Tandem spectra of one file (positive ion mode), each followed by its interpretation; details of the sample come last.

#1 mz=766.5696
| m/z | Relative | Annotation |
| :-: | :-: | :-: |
| 90.9742 | 12 |  |
| 184.0729 | 100 |  |
| 185.0748 | 20 |  |
| 186.0776 | 16 |  |
| 206.1525 | 13 | C13H20NO+ |
| 267.2670 | 12 | C18H35O+ |
| 577.5163 | 15 | C37H69O4+ |
| 628.5344 | 12 |  |
| 707.4984 | 14 | C41H72O7P+ (C3H9N lost) |
| 710.5074 | 16 | C40H73NO7P+ (C4H8 lost) |
Best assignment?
Ion formula probably C44H81NO7P+. Likely class: Glycerophospholipids. This scan alone may not settle the call. It comes off at 10.4 min.

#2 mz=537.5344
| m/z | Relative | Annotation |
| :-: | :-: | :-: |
| 82.9459 | 5 |  |
| 90.8643 | 4 |  |
| 204.1424 | 5 |  |
| 241.1248 | 4 |  |
| 281.2974 | 13 |  |
| 282.2800 | 100 | C18H36NO+ |
| 283.2809 | 24 |  |
| 299.3028 | 25 |  |
| 300.3127 | 6 |  |
What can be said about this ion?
C34H69N2O2+; most likely C34H68N2O2 as [M+H]+. No structure assigned. This scan alone may not settle the call. It comes off at 10.5 min.
Ranked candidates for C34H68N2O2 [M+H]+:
  N-[2-(hexadecanoylamino)ethyl]hexadecanamide, CCCCCCCCCCCCCCCC(=O)NCCNC(=O)CCCCCCCCCCCCCCC (27%)
  2-hexyl-N-[2-(2-hexyldecanoylamino)ethyl]decanamide, CCCCCCCCC(CCCCCC)C(=O)NCCNC(=O)C(CCCCCC)CCCCCCCC (4%)
  none of these (69%)

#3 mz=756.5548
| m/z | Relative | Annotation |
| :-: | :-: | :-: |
| 90.9780 | 9 |  |
| 117.0968 | 15 |  |
| 123.8846 | 9 |  |
| 133.0168 | 9 |  |
| 146.9829 | 18 |  |
| 165.8867 | 10 |  |
| 184.0737 | 100 |  |
| 190.0260 | 9 | C6H9NO4P+ |
| 216.9241 | 13 |  |
| 349.8943 | 13 |  |
What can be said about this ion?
C42H79NO8P+; most likely C42H78NO8P as [M+H]+. No structure assigned. It comes off at 11.1 min.

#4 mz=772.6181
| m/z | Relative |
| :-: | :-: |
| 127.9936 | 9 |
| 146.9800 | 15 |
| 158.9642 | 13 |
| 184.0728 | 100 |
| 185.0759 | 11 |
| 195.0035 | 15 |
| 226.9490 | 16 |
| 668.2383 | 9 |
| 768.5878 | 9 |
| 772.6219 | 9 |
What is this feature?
C44H87NO7P+; most likely C44H86NO7P as [M+H]+. No structure assigned. It comes off at 13.1 min.

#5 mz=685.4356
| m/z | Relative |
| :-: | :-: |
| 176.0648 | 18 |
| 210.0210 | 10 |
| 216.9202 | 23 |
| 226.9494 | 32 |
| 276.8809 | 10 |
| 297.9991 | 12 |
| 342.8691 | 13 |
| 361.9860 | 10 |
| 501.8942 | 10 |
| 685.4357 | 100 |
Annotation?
Ion formula C42H63NaO4P+; adduct and structure open. This ion alone may not settle the call. It comes off at 12.6 min.

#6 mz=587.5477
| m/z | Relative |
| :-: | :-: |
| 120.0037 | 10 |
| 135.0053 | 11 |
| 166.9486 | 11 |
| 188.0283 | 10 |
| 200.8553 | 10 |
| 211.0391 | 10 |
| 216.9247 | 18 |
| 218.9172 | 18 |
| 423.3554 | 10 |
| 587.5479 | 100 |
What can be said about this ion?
Ion formula probably C36H72N2NaO2+. This ion alone may not settle the call. It comes off at 10.9 min.

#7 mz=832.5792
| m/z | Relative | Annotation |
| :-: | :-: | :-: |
| 146.9833 | 35 | C4H4O4P+ |
| 184.0728 | 100 |  |
| 649.5110 | 42 |  |
| 652.5992 | 16 |  |
| 653.5449 | 28 |  |
| 768.5879 | 15 |  |
| 774.5414 | 24 | C45H77NO7P+ (C3H6O lost) |
| 774.5980 | 26 |  |
| 777.5380 | 19 | C45H78O8P+ (C3H5N lost) |
| 830.6002 | 15 |  |
Which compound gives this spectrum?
A weak lead: PC 40:7, C48H82NO8P, [M+H]+. This scan alone may not settle the call. It comes off at 9.7 min.

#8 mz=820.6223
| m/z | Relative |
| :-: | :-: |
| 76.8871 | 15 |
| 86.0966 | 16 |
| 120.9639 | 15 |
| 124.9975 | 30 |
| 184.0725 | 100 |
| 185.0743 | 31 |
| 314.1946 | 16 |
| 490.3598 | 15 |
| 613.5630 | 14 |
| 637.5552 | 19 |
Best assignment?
Likely the lipid PC O-40:6 (C48H86NO7P, [M+H]+). It comes off at 10.5 min.

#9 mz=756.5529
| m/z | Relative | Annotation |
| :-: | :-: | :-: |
| 146.0001 | 8 | C4H5NO3P+ |
| 146.9853 | 7 | C4H4O4P+ |
| 184.0734 | 100 |  |
| 185.0759 | 7 |  |
| 218.9208 | 8 |  |
| 226.9481 | 10 |  |
| 308.3024 | 9 |  |
| 339.2865 | 11 |  |
| 752.5501 | 7 |  |
| 756.5589 | 12 | C42H79NO8P+ (precursor) |
Which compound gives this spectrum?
C42H79NO8P+; most likely C42H78NO8P as [M+H]+. No structure assigned. Likely class: Glycerophospholipids. It comes off at 13.1 min.

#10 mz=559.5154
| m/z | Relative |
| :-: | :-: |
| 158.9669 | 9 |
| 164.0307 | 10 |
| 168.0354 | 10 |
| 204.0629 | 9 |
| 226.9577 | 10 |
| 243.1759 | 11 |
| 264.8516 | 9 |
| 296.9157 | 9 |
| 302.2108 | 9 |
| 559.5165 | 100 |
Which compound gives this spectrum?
Ion formula probably C34H68N2NaO2+. This ion alone may not settle the call. It comes off at 11.0 min.

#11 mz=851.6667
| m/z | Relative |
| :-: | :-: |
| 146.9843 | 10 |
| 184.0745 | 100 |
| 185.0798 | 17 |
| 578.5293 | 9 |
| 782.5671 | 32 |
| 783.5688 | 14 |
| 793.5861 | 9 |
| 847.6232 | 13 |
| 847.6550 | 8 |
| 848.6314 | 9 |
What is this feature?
A weak lead: PC O-42:5, C50H92NO7P, [M+H]+. The selected precursor is its M+1 isotope peak. It comes off at 9.7 min.

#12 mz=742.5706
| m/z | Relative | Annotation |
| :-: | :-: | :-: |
| 83.9537 | 9 |  |
| 121.8837 | 6 |  |
| 146.9841 | 7 | C4H4O4P+ |
| 184.0736 | 100 |  |
| 185.0737 | 7 |  |
| 380.9182 | 7 |  |
| 490.3723 | 7 |  |
| 502.2186 | 7 |  |
| 605.5459 | 19 |  |
| 606.5506 | 7 |  |
What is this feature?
C42H81NO7P+; most likely C42H80NO7P as [M+H]+. No structure assigned. Likely class: Glycerophospholipids. It comes off at 10.2 min.

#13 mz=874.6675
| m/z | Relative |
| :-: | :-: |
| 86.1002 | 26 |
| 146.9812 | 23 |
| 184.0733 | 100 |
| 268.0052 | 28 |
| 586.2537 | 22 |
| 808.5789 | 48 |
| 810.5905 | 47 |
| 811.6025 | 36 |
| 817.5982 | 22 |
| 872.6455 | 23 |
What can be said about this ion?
A weak lead: PC 44:5, C52H94NO8P, [M+H-H2O]+. It comes off at 9.5 min.

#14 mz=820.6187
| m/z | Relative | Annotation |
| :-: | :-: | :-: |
| 146.9810 | 16 |  |
| 184.0740 | 100 |  |
| 185.0742 | 6 |  |
| 613.5569 | 6 | C41H73O3+ |
| 756.5522 | 11 |  |
| 760.5899 | 5 |  |
| 761.5441 | 9 | C45H78O7P+ (C3H9N lost) |
| 763.5844 | 6 |  |
| 818.5969 | 5 |  |
| 820.6179 | 5 | C48H87NO7P+ (precursor) |
Identity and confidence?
Likely the lipid PC O-40:6 (C48H86NO7P, [M+H]+). It comes off at 10.0 min.

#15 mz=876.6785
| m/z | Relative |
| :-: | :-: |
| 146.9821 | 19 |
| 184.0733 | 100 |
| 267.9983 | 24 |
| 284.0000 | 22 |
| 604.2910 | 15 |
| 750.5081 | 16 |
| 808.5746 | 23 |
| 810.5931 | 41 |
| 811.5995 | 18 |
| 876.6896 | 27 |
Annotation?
Ion formula probably C52H95NO7P+. This scan alone may not settle the call. It comes off at 9.7 min.

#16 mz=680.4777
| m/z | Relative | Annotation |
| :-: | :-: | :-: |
| 147.0129 | 16 |  |
| 216.9229 | 18 |  |
| 226.9461 | 40 |  |
| 495.2647 | 100 | C30H40O4P+ |
| 495.3412 | 16 |  |
| 551.3262 | 57 | C34H48O4P+ |
| 552.3299 | 31 |  |
| 607.3884 | 63 | C38H56O4P+ (C4H11N lost) |
| 608.3950 | 28 | C38H57O4P+• |
| 663.4512 | 19 | C42H64O4P+ (NH3 lost) |
Which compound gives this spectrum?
[M+NH4]+ of C42H63O4P; best candidate, uncertain: Tris(2,4-di-tert-butylphenyl)phosphate, CC(C)(C)c1ccc(OP(=O)(Oc2ccc(C(C)(C)C)cc2C(C)(C)C)Oc2ccc(C(C)(C)C)cc2C(C)(C)C)c(C(C)(C)C)c1. It comes off at 12.7 min.
Ranked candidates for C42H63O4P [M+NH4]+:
  Tris(2,4-di-tert-butylphenyl)phosphate, CC(C)(C)c1ccc(OP(=O)(Oc2ccc(C(C)(C)C)cc2C(C)(C)C)Oc2ccc(C(C)(C)C)cc2C(C)(C)C)c(C(C)(C)C)c1 (63%)
  none of these (37%)

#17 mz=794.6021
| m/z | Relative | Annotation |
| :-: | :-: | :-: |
| 125.0957 | 12 | C8H13O+ |
| 162.9529 | 12 |  |
| 184.0734 | 100 |  |
| 194.9983 | 12 |  |
| 198.9749 | 16 |  |
| 206.0070 | 13 |  |
| 233.0277 | 19 |  |
| 252.1067 | 12 |  |
| 735.5358 | 12 | C43H76O7P+ (C3H9N lost) |
| 791.5582 | 15 |  |
Identity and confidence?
A weak lead: PC O-38:5, C46H84NO7P, [M+H]+. This scan alone may not settle the call. It comes off at 10.9 min.

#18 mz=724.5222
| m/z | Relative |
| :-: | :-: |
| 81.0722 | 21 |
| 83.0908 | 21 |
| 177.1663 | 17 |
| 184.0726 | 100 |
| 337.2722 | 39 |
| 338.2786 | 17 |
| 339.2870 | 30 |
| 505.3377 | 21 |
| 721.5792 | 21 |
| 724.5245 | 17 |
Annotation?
Ion formula probably C41H75NO7P+. This scan alone may not settle the call. It comes off at 9.4 min.

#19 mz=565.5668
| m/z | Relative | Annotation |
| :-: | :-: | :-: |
| 90.9781 | 19 |  |
| 281.2910 | 20 |  |
| 282.2782 | 57 | C18H36NO+ |
| 283.2821 | 17 |  |
| 299.3039 | 34 | C18H39N2O+ |
| 310.3109 | 100 | C20H40NO+ |
| 313.0294 | 13 |  |
| 327.3334 | 18 |  |
| 328.3451 | 18 |  |
| 385.0621 | 12 |  |
What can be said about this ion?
Ion formula probably C36H73N2O2+. It comes off at 10.3 min.
Ranked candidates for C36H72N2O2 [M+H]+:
  N-[2-(hexadecanoylamino)ethyl]octadecanamide, CCCCCCCCCCCCCCCCCC(=O)NCCNC(=O)CCCCCCCCCCCCCCC (38%)
  N-[4-(hexadecanoylamino)butyl]hexadecanamide, CCCCCCCCCCCCCCCC(=O)NCCCCNC(=O)CCCCCCCCCCCCCCC (10%)
  none of these (52%)

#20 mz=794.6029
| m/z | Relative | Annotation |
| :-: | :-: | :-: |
| 125.0002 | 18 | C2H6O4P+ |
| 146.9801 | 19 |  |
| 184.0728 | 100 |  |
| 185.0732 | 20 |  |
| 195.0016 | 19 |  |
| 226.9548 | 14 |  |
| 589.5601 | 14 | C42H71N+• |
| 735.5341 | 17 | C43H76O7P+ (C3H9N lost) |
| 792.5845 | 15 |  |
| 794.5993 | 16 | C46H85NO7P+ (precursor) |
Best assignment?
Likely the lipid PC O-38:5 (C46H84NO7P, [M+H]+). It comes off at 10.4 min.

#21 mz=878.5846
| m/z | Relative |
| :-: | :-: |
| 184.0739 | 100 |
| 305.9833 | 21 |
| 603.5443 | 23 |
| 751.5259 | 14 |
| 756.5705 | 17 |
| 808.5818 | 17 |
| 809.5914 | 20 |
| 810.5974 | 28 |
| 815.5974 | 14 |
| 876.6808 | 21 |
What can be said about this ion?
Ion formula probably C47H86NNaO10P+. This ion alone may not settle the call. It comes off at 9.4 min.

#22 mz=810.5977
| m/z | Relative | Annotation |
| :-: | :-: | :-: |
| 146.9814 | 53 |  |
| 184.0744 | 100 |  |
| 208.0000 | 45 | C5H7NO6P+ |
| 605.5524 | 28 | C39H73O4+ |
| 625.5219 | 32 |  |
| 627.5290 | 37 |  |
| 751.5205 | 39 |  |
| 752.5475 | 24 |  |
| 808.5783 | 31 |  |
| 810.5953 | 61 | C46H85NO8P+ (precursor) |
Identity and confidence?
Likely the lipid PC 38:4 (C46H84NO8P, [M+H]+). It comes off at 10.6 min.

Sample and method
Organism: Homo sapiens
Mass spectrometer: maXis
Study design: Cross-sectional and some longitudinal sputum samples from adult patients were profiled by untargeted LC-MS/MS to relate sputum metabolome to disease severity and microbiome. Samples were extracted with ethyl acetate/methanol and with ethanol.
Sample metadata: method: C18 reversed-phase, positive ESI, maXis qTOF; material: mouth rinse
Project: Cross Sectional CF Sputum Samples
Keywords: cystic fibrosis, sputum
